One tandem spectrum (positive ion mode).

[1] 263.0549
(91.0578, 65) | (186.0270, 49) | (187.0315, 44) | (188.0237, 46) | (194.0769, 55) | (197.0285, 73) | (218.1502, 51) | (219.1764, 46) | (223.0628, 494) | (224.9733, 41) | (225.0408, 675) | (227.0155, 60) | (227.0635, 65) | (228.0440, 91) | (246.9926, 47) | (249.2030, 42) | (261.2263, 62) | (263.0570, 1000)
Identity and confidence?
Reads as siloxane background ion. RT = 4.7 min

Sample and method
Organism: Citrus sinensis
MS platform: maXis 4G
Sample metadata: material: leaf; extract: ethanol (100%)
Data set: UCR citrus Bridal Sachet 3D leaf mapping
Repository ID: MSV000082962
